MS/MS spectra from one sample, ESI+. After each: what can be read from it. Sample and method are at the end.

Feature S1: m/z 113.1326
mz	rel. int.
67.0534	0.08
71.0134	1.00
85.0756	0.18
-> Best ion formula, uncertain: C8H17+. RT 3.8 min.

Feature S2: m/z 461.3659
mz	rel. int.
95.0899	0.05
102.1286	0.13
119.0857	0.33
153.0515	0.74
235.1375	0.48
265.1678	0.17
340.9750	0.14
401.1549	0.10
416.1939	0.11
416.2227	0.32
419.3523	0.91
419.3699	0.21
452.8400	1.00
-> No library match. No confident formula. Small ions: 119.0857 C9H11+, 102.1286 C6H16N+. RT 3.9 min.

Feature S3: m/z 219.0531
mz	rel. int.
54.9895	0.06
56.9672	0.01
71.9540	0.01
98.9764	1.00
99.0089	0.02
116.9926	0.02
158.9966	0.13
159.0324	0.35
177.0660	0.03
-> Reads as metal adduct ion. Confidence 0.60. RT 3.9 min.

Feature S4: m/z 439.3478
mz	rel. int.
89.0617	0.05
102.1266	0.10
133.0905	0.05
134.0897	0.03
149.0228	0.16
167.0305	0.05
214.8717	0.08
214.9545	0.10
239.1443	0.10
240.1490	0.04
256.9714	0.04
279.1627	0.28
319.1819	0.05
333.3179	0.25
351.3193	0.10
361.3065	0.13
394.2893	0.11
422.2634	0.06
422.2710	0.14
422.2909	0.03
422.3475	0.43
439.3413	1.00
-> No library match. No confident formula. Precursor loses C2H7N to 394.2893. RT 3.9 min.

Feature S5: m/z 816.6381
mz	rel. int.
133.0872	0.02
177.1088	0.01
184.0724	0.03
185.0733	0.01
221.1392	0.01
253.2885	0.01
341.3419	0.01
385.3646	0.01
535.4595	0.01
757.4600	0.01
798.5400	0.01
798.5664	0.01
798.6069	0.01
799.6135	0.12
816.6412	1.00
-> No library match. No confident formula. Precursor loses NH3 to 799.6135. Small ions: 133.0872 C6H13O3+. RT 3.9 min.

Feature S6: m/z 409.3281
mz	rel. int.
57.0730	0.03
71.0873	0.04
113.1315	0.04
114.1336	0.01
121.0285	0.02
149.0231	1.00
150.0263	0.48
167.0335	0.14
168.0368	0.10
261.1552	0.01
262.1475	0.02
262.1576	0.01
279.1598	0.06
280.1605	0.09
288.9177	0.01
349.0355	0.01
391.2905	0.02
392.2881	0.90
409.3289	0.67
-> The ion is C23H46NaO4+. This ion alone may not settle the call. RT 4.0 min.

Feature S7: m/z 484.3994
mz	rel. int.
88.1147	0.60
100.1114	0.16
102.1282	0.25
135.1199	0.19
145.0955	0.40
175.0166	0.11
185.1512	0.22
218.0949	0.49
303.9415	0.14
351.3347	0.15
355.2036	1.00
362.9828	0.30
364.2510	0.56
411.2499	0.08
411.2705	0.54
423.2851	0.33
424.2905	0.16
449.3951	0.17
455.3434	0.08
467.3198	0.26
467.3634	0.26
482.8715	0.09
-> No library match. No confident formula. Small ions: 102.1282 C6H16N+. RT 4.0 min.

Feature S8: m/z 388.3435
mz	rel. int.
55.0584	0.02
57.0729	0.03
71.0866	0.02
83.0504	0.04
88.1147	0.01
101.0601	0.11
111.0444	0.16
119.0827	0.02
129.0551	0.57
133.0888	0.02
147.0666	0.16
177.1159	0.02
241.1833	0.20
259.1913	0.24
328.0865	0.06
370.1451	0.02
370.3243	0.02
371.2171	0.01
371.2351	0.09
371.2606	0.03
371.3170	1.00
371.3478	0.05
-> Likely Di(2-ethylhexyl) adipate, CCCCC(CC)COC(=O)CCCCC(=O)OCC(CC)CCCC (C22H42O4, [M+NH4]+). Class: Fatty Acyls. Confidence 0.84. RT 4.2 min.
Peak assignments: 101.0601 C5H9O2+ | 111.0444 C6H7O2+ | 129.0551 C6H9O3+ | 259.1913 C14H27O4+ from *OC(=O)CCCCC(=O)OCC(CC)CCCC | 371.3170 C22H43O4+ loss of NH3
Chance of each structure for C22H42O4 [M+NH4]+: Di(2-ethylhexyl) adipate, CCCCC(CC)COC(=O)CCCCC(=O)OCC(CC)CCCC: 0.84 | Dioctyl adipate, CCCCCCCCOC(=O)CCCCC(=O)OCCCCCCCC: 0.07 | something else: 0.09

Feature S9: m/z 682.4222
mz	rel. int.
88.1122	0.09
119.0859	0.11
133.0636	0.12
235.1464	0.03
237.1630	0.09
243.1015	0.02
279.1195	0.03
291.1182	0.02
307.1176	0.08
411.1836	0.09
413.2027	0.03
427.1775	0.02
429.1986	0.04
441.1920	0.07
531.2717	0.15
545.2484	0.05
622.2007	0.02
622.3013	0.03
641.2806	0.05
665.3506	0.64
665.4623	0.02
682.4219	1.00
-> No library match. No confident formula. Small ions: 119.0859 C9H11+, 88.1122 C5H14N+. RT 4.3 min.

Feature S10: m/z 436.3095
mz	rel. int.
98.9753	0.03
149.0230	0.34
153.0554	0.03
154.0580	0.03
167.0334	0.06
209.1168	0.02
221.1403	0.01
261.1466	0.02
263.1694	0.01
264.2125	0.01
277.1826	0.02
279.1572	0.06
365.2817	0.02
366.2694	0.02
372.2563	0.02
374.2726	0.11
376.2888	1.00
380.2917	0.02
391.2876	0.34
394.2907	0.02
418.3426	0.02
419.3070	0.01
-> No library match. Ranked ion formulas (unconfirmed): C22H46NO5S+ (75% of fragment height). Assuming C22H46NO5S+: assigned ions: 391.2876 C21H43O4S+, 376.2888 C20H42NO3S+, 374.2726 C20H40NO3S+. Precursor loses CH3NO to 391.2876, C2H4O2 to 376.2888. RT 4.5 min.

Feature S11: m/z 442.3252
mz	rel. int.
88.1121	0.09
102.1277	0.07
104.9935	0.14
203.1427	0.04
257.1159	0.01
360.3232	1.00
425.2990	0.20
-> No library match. Ranked ion formulas (unconfirmed): C23H44N3O5+ (79% of fragment height); C21H45N3NaO5+ (96% of fragment height). Top candidate: [M+H]+ of C23H43N3O5. Assuming C23H44N3O5+: assigned ions: 360.3232 C19H42N3O3+, 203.1427 C14H19O+, 102.1277 C6H16N+, 88.1121 C5H14N+. Precursor loses NH3 to 425.2990. RT 4.5 min.

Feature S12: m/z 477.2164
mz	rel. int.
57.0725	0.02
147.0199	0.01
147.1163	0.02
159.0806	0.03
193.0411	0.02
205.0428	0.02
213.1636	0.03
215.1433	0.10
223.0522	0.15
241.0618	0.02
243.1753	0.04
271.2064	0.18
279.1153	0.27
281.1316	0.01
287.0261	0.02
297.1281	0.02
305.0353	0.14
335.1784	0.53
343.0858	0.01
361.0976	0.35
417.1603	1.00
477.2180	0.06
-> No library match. Ranked ion formulas (unconfirmed): C29H34O4P+ (94% of fragment height). Assuming C29H34O4P+: fragment formulas: 417.1603 C26H26O3P+, 361.0976 C22H18O3P+, 305.0353 C18H10O3P+, 279.1153 C15H20O3P+, 271.2064 C19H27O+, 223.0522 C11H12O3P+, 215.1433 C15H19O+. RT 4.6 min.

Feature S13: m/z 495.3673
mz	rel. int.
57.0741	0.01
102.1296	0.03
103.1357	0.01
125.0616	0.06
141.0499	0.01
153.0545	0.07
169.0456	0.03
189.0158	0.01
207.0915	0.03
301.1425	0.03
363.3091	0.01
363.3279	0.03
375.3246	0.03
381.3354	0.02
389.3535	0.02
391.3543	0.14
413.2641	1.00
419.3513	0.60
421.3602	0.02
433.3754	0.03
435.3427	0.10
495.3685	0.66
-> Best ion formula, uncertain: C29H51O6+. This ion alone may not settle the call. RT 5.0 min.

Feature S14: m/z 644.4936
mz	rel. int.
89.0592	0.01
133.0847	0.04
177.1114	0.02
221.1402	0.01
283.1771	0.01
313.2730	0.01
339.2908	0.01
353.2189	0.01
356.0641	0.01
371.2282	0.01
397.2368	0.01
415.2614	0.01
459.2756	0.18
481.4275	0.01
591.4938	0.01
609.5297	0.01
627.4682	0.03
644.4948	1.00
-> Best ion formula, uncertain: C32H70NO11+. The call may need more than this one scan. RT 5.3 min.

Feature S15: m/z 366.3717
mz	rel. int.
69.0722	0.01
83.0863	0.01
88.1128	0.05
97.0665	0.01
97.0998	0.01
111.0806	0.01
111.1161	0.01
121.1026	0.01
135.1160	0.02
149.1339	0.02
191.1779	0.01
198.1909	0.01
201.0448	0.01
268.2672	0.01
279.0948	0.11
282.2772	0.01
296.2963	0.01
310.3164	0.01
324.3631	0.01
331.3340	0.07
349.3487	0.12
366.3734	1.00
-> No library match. No confident formula. Precursor loses H2O + NH3 to 331.3340. Small ions: 88.1128 C5H14N+, 83.0863 C6H11+. RT 5.3 min.

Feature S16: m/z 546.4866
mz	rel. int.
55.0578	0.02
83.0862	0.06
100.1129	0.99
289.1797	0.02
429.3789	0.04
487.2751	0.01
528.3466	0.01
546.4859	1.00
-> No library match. Ranked ion formulas (unconfirmed): C35H64NO3+ (71% of fragment height). Top candidate: [M+H]+ of C35H63NO3. Assuming C35H64NO3+: peaks explained: 100.1129 C6H14N+, 83.0862 C6H11+. RT 5.5 min.

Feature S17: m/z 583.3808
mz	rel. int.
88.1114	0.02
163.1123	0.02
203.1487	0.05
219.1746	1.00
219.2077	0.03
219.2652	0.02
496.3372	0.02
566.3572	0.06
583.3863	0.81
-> Best ion formula, uncertain: C33H51N4O5+. Confidence 0.57. RT 5.6 min.
Peak assignments: 219.1746 C15H23O+ | 566.3572 C33H48N3O5+ loss of NH3 | 583.3863 C33H51N4O5+ (precursor)
Chance of each structure for C33H47N3O5 [M+NH4]+: CC(C)(C)c1cc(Cn2c(=O)[nH]c(=O)n(Cc3cc(C(C)(C)C)c(O)c(C(C)(C)C)c3)c2=O)cc(C(C)(C)C)c1O: 0.46 | something else: 0.54

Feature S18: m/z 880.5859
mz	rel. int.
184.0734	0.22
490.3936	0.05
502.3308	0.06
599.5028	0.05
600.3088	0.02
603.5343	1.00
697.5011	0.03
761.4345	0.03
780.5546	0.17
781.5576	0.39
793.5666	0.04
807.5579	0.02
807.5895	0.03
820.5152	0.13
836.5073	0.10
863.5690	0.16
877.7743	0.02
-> Best ion formula, uncertain: C45H87NO13P+. This scan alone may not settle the call. Confidence 0.66. RT 5.9 min.
Peak assignments: 184.0734 C5H15NO4P+ | 502.3308 C26H49NO6P+ | 603.5343 C39H71O4+ | 780.5546 C44H79NO8P+ | 781.5576 C41H82O11P+ loss of C4H5NO2 | 820.5152 C42H77O13P+• | 863.5690 C45H84O13P+ loss of NH3

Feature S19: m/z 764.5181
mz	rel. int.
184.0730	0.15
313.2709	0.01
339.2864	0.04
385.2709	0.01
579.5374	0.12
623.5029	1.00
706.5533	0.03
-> The ion is C43H75NO8P+. RT 6.1 min.

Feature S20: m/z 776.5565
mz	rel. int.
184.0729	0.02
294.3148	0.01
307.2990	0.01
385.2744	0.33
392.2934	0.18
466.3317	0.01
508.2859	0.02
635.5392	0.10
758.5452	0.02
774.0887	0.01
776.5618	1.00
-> A weak lead: PE O-40:7, C45H78NO7P, [M+H]+. Confidence 0.51. RT 7.2 min.
Peak assignments: 184.0729 C5H15NO4P+ | 294.3148 C20H40N+ | 392.2934 C20H43NO4P+ | 508.2859 C27H43NO6P+ | 776.5618 C45H79NO7P+ (precursor)

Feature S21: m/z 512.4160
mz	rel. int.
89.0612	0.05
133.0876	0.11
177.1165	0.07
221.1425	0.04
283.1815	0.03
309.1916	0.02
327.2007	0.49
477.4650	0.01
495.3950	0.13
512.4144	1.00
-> Best ion formula, uncertain: C26H58NO8+. The call may need more than this one scan. Confidence 0.61. RT 7.2 min.
Peak assignments: 327.2007 C14H31O8+ | 512.4144 C26H58NO8+ (precursor)
Chance of each structure for C26H54O8 [M+NH4]+: Dodecylheptaglycol, CCCCCCCCCCCCOCCOCCOCCOCCOCCOCCOCCO: 0.33 | something else: 0.67

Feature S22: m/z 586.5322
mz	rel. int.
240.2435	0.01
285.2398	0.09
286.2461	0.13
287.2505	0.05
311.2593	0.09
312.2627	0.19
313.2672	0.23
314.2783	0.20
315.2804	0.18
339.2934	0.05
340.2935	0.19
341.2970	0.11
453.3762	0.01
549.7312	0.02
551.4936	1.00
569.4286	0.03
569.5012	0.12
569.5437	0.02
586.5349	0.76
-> Best ion formula, uncertain: C35H70NO5+. The selected precursor is its M+2 isotope peak. RT 7.4 min.

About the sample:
Sample origin: Rattus norvegicus
Study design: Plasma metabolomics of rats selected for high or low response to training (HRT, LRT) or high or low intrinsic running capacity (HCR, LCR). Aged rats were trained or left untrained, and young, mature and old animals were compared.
Strain: low responder to training (LRT)
Sex: Female
Method: RP LC-QTOF
Time: 106 week of age
Material: plasma
Treatment: untrained control
Title: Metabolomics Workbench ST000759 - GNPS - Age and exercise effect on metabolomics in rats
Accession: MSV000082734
